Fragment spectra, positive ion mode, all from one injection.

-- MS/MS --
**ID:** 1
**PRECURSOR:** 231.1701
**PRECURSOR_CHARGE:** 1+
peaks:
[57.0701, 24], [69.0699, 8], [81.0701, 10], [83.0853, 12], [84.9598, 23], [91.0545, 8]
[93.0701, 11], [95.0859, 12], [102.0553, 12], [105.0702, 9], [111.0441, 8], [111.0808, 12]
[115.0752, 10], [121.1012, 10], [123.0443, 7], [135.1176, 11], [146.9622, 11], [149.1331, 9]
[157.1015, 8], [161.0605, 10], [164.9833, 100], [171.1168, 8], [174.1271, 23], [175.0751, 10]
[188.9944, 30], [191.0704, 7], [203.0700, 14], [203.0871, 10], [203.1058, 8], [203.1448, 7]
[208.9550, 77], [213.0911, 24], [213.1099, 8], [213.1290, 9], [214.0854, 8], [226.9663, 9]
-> Best ion formula, uncertain: C11H23N2O3+. This scan alone may not settle the call. RT 111 s.

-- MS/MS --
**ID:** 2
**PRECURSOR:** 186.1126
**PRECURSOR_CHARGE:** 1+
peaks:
[55.9347, 8], [57.0702, 66] = C4H9+, [67.0544, 26] = C5H7+, [79.0543, 20] = C6H7+, [81.0699, 100] = C6H9+, [82.0733, 11]
[83.0856, 6] = C6H11+, [84.9598, 13], [85.0284, 35] = C4H5O2+, [85.0648, 10] = C5H9O+, [88.0215, 12], [93.0699, 24] = C7H9+ (C2H7NO3 lost)
[95.0855, 16] = C7H11+ (C2H5NO3 lost), [97.0648, 7] = C6H9O+ (C3H7NO2 lost), [102.0550, 56] = C4H8NO2+ (C5H8O lost), [102.0914, 62] = C5H12NO+ (C4H4O2 lost), [121.1012, 95], [122.1046, 22]
[123.0805, 31] = C8H11O+ (CH5NO2 lost), [123.1168, 32], [123.9455, 7], [124.1203, 6], [125.0597, 15] = C7H9O2+ (C2H7NO lost), [126.0547, 7] = C6H8NO2+ (C3H8O lost)
[131.0856, 6], [139.0754, 6] = C8H11O2+ (CH5NO lost), [139.1118, 11], [141.0909, 6] = C8H13O2+ (CH3NO lost), [149.0962, 22], [151.0754, 10] = C9H11O2+ (H2O + NH3 lost)
[153.0545, 7], [163.9404, 12], [167.1068, 60], [167.9770, 7], [168.1109, 14], [181.9508, 12]
-> Ion C9H16NO3+, likely [M+H]+ of C9H15NO3; structure open. This scan alone may not settle the call. (p = 0.77). RT 116 s.
Ranked candidates for C9H15NO3 [M+H]+: CC(=O)CC(=O)NC(=O)CC(C)C (in silico), p=0.06; 2-methyl-N-(3-oxobutanoyl)butanamide, CCC(C)C(=O)NC(=O)CC(C)=O, p=0.05; N-(3-oxobutanoyl)pentanamide, CCCCC(=O)NC(=O)CC(C)=O, p=0.04; something else, p=0.85

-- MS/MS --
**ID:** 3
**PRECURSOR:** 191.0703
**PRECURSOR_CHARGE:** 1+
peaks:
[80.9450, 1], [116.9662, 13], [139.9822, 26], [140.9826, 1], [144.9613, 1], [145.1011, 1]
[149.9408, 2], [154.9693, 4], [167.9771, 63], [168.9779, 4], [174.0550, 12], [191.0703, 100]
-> Best ion formula, uncertain: C11H11O3+. This scan alone may not settle the call. Some main peaks are unassigned, so the spectrum may be mixed. RT 117 s.

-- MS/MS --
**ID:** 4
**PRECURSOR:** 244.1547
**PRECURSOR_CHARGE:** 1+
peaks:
[55.0545, 19] = C4H7+, [57.0702, 55] = C4H9+, [60.0447, 19] = C2H6NO+, [67.0544, 23] = C5H7+, [69.0699, 24] = C5H9+, [70.0653, 17] = C4H8N+
[71.0855, 18] = C5H11+, [81.0699, 100] = C6H9+, [83.0854, 43] = C6H11+, [84.9600, 26], [85.0649, 41] = C5H9O+, [90.9767, 63]
[93.0699, 18] = C7H9+, [95.0855, 97] = C7H11+, [97.1015, 16] = C7H13+, [107.0856, 47] = C8H11+, [109.1013, 54] = C8H13+, [113.0600, 71] = C6H9O2+
[119.0854, 41] = C9H11+, [120.0808, 16] = C8H10N+, [121.1010, 22] = C9H13+, [123.0443, 18] = C7H7O2+, [123.0803, 40] = C8H11O+, [123.1168, 25] = C9H15+
[125.0962, 18] = C8H13O+, [133.1011, 40] = C10H13+, [147.1162, 20] = C11H15+ (CH7NO4 lost), [151.0738, 17], [161.1324, 39], [189.1641, 21]
[198.1498, 15] = C11H20NO2+ (CH2O2 lost), [216.8896, 22], [217.0845, 19], [220.9928, 16], [226.1806, 54], [234.9012, 19]
-> The ion is C12H22NO4+. This scan alone may not settle the call. (p = 0.91). RT 117 s.

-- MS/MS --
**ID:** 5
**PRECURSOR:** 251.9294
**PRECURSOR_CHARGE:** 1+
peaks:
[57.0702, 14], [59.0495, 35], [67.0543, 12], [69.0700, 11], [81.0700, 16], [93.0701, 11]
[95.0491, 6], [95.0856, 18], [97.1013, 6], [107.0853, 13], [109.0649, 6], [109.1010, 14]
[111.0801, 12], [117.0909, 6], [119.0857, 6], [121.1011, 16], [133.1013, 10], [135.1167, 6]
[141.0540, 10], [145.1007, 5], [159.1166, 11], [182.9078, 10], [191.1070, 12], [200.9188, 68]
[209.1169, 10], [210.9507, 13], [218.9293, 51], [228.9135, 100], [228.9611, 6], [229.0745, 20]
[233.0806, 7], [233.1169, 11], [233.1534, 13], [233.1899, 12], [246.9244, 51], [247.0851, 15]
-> No confident match or formula. RT 117 s.

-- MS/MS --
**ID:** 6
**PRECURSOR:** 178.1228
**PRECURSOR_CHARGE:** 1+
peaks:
[55.0186, 4] = C3H3O+, [57.0338, 8] = C3H5O+, [58.0654, 15] = C3H8N+, [73.0285, 2], [79.0543, 4] = C6H7+ (C5H9NO lost), [81.0699, 3] = C6H9+ (C5H7NO lost)
[83.0127, 2], [88.0216, 4], [91.0543, 9] = C7H7+ (C4H9NO lost), [95.0492, 31] = C6H7O+ (C5H9N lost), [95.0856, 2] = C7H11+ (C4H5NO lost), [105.0699, 25] = C8H9+ (C3H7NO lost)
[107.0492, 4] = C7H7O+ (C4H9N lost), [107.0856, 2] = C8H11+ (C3H5NO lost), [109.0285, 3], [109.0650, 3] = C7H9O+ (C4H7N lost), [111.0441, 4], [115.0541, 3] = C9H7+ (C2H9NO lost)
[117.0699, 3] = C9H9+ (C2H7NO lost), [119.0492, 40] = C8H7O+ (C3H9N lost), [123.0441, 3], [131.9743, 3], [133.0649, 34] = C9H9O+ (C2H7N lost), [133.1010, 2] = C10H13+ (CH3NO lost)
[135.0442, 5], [136.0760, 2] = C8H10NO+ (C3H6 lost), [137.0598, 8], [147.0441, 7], [149.0599, 3], [150.0914, 2] = C9H12NO+ (C2H4 lost)
[151.0755, 9], [155.9752, 5], [160.0390, 4], [160.0753, 3], [161.0597, 54], [178.1226, 100] = C11H16NO+ (precursor)
-> The ion is C11H16NO+. (p = 0.96). RT 118 s.
Ranked candidates for C11H16NO [M]+: (2-formylphenyl)methyl-trimethylazanium, C[N+](C)(C)Cc1ccccc1C=O, p=0.13; trimethyl(phenacyl)azanium, C[N+](C)(C)CC(=O)c1ccccc1, p=0.04; (3-formylphenyl)methyl-trimethylazanium, C[N+](C)(C)Cc1cccc(C=O)c1, p=0.03; something else, p=0.80

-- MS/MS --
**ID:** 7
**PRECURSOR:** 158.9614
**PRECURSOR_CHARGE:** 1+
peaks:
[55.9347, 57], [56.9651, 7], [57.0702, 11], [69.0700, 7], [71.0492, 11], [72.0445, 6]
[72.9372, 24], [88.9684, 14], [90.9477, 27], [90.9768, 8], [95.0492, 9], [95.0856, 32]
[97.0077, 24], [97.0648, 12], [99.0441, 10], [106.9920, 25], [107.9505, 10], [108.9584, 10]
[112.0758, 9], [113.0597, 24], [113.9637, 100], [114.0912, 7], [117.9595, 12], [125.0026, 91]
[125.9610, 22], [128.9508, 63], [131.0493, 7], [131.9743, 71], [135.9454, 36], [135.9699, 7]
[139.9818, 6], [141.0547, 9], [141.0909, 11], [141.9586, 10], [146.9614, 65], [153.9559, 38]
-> Probably not a sample metabolite as such: iron adduct ion, FeC3H5NO3+. (p = 0.97). RT 122 s.

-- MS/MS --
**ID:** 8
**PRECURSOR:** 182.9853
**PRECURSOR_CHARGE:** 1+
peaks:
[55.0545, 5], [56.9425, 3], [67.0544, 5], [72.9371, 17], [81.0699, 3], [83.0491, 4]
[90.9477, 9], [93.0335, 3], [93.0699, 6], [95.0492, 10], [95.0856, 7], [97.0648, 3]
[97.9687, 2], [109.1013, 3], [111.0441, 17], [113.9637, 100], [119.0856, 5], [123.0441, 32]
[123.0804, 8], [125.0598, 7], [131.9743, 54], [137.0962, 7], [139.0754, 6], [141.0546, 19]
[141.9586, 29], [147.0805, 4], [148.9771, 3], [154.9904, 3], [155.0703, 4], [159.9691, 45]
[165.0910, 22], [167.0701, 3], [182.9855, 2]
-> Probably not a sample metabolite as such: iron adduct ion, FeC5H7N2O2+. (p = 0.88). RT 125 s.

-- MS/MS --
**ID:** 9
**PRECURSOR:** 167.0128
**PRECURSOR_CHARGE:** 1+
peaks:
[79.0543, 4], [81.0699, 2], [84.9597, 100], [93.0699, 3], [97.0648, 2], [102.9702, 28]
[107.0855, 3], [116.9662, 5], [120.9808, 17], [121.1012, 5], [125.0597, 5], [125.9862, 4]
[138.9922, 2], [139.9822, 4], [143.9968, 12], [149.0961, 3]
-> Likely inorganic or metal-containing ion. (p = 0.80). RT 127 s.

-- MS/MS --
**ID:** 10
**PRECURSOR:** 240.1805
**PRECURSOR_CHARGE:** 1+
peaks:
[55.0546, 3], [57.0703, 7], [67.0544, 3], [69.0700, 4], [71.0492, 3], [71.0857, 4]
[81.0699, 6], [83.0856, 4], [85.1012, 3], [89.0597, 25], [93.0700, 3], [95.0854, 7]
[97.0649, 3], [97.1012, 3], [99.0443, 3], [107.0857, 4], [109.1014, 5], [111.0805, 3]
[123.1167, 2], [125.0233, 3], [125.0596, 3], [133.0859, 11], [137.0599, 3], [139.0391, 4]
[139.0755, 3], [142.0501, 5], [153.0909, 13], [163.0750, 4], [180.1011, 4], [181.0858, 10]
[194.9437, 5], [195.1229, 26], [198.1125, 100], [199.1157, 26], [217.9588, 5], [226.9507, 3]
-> Best ion formula, uncertain: C10H26NO5+. This scan alone may not settle the call. Some main peaks are unassigned, so the spectrum may be mixed. RT 128 s.

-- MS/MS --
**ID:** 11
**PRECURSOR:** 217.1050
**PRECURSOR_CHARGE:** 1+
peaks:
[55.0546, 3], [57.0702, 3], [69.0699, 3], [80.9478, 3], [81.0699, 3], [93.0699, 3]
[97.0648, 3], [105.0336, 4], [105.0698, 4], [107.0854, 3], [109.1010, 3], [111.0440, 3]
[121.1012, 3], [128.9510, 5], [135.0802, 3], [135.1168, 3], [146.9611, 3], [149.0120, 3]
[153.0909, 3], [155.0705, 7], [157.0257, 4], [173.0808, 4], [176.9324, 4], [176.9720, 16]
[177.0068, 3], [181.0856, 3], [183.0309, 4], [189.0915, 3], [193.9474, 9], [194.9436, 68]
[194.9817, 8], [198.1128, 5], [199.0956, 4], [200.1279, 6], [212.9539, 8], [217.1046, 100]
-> By mass alone: 105.0698 C8H9+. RT 129 s.

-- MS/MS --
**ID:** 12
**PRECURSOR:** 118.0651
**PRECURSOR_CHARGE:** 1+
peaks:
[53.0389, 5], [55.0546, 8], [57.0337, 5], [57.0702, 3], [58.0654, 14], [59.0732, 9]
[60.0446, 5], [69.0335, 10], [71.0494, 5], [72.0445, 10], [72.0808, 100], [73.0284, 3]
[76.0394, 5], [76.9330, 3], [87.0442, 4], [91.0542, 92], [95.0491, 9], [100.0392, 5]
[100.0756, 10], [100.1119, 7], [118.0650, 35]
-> Best ion formula, uncertain: C8H8N+. RT 129 s.

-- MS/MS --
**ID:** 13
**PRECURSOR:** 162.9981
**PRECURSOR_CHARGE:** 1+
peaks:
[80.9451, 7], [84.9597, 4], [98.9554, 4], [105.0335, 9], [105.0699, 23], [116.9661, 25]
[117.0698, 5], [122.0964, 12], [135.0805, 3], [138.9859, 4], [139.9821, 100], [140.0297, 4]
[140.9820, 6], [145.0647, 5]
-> Likely inorganic or metal-containing ion. This scan alone may not settle the call. (p = 0.78). RT 131 s.

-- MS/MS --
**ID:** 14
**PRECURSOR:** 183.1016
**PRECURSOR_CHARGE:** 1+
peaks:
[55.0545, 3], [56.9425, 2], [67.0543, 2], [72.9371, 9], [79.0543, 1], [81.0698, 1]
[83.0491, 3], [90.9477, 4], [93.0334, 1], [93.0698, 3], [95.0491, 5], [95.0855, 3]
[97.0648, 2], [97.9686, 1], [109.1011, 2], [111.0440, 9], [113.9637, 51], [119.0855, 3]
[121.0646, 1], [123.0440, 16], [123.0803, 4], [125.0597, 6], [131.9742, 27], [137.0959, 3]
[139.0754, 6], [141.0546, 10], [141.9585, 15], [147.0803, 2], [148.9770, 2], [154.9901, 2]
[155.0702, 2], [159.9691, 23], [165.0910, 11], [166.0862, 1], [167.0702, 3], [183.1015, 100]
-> Ion C10H15O3+, likely [M+H]+ of C10H14O3; structure open. RT 131 s.

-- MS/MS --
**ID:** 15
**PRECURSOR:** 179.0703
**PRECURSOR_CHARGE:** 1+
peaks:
[55.0182, 5] = C3H3O+, [56.9651, 6], [57.0338, 7] = C3H5O+, [57.0702, 4], [58.0654, 8], [79.0542, 4] = C6H7+
[81.0699, 3] = C6H9+ (C4H2O3 lost), [91.0542, 7] = C7H7+ (C3H4O3 lost), [95.0491, 26] = C6H7O+ (C4H4O2 lost), [95.0855, 2] = C7H11+ (C3O3 lost), [97.9914, 2], [105.0699, 20] = C8H9+ (C2H2O3 lost)
[107.0491, 3] = C7H7O+ (C3H4O2 lost), [109.0286, 2] = C6H5O2+ (C4H6O lost), [109.0649, 3] = C7H9O+ (C3H2O2 lost), [111.0440, 4] = C6H7O2+ (C4H4O lost), [115.0542, 3] = C9H7+ (CH2O2 + H2O lost), [116.0019, 3]
[119.0492, 24] = C8H7O+ (C2H4O2 lost), [120.0443, 5], [120.0526, 3], [121.0647, 4] = C8H9O+ (C2H2O2 lost), [123.0441, 4] = C7H7O2+ (C3H4O lost), [133.0648, 30] = C9H9O+ (CH2O2 lost)
[133.1009, 3], [134.0682, 2], [135.0441, 5] = C8H7O2+ (C2H4O lost), [137.0599, 7] = C8H9O2+ (C2H2O lost), [147.0441, 6] = C9H7O2+ (CH4O lost), [149.0600, 3] = C9H9O2+ (CH2O lost)
[151.0753, 8] = C9H11O2+ (CO lost), [155.9751, 4], [157.0572, 3], [161.0597, 45] = C10H9O2+ (H2O lost), [162.0645, 3], [179.0705, 100] = C10H11O3+ (precursor)
-> Ion C10H11O3+, likely [M+H]+ of C10H10O3; structure open. (p = 0.87). RT 131 s.

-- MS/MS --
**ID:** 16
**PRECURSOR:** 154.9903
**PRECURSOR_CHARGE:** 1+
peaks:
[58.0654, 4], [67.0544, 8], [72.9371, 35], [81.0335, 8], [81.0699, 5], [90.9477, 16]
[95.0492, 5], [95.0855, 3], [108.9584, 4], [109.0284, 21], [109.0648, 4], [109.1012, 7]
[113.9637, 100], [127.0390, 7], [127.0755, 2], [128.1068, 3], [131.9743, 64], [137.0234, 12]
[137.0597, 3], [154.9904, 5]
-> Probably not a sample metabolite as such: iron adduct ion, FeC4H7N2O+. (p = 0.93). RT 132 s.

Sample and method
Acquired on: Q Exactive
Run type: standard
Method: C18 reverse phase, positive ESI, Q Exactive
Material: altertoxin II
Extract: ethyl acetate
Dataset: Chemical and Genetic Fungal Diversity
MassIVE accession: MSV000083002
